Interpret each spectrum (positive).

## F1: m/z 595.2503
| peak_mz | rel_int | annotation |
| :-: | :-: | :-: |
| 181.0497 | 999 | C9H9O4+ |
| 174.0921 | 821 |  |
| 397.2134 | 409 |  |
| 182.0519 | 218 |  |
| 415.2130 | 213 |  |
| 398.2079 | 200 | C27H28NO2+ |
| 434.1780 | 192 |  |
| 192.1046 | 191 | C8H18NO2S+ |
| 365.1814 | 163 |  |
| 160.0768 | 125 |  |
Assignment: Ion formula probably C32H39N2O7S+. RT = 4.2 min.
Candidates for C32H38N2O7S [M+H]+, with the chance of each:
COC(=O)C1C2CC3c4[nH]c5cc(OC)ccc5c4CCN3CC2CC(OC(=O)CSc2ccc(OC)cc2)C1OC (0.35)
other (0.65)

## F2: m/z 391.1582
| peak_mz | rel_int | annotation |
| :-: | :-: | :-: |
| 263.1429 | 999 |  |
| 221.0942 | 713 |  |
| 239.1435 | 713 |  |
| 161.0929 | 542 | C9H14NaO+ |
| 209.0932 | 518 |  |
| 233.1218 | 475 | C11H21O3S+ |
| 276.1491 | 426 |  |
| 173.1038 | 414 |  |
| 277.1577 | 414 |  |
| 249.1316 | 408 | C15H21OS+ |
Assignment: [M+Na]+ of C19H28O5S; a weak lead is dehydroepiandrosterone sulfate, CC12CCC3C(CC=C4CC(OS(=O)(=O)O)CCC43C)C1CCC2=O or something close to it. Another ion of the same compound would help confirm this. RT = 4.4 min

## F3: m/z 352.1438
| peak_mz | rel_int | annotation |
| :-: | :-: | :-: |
| 159.0410 | 999 |  |
| 105.0329 | 355 | C7H5O+ |
| 149.0603 | 278 |  |
| 230.1147 | 226 |  |
| 160.0484 | 96 | C5H12ClNNaO+ |
| 231.1232 | 89 |  |
| 187.0735 | 70 |  |
| 148.0616 | 62 |  |
| 167.0611 | 57 |  |
| 80.9801 | 53 |  |
Assignment: Tentatively cloperastine, Clc1ccc(C(OCCN2CCCCC2)c2ccccc2)cc1 (C20H24ClNO, [M+Na]+). Likely class: Benzene and substituted derivatives. Another ion of the same compound would help confirm this. RT = 4.4 min

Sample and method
MS platform: maXis
Dose: 10 µM
Extract: methanol
Run type: standard
Study: NIH Pharmacologically Active Library
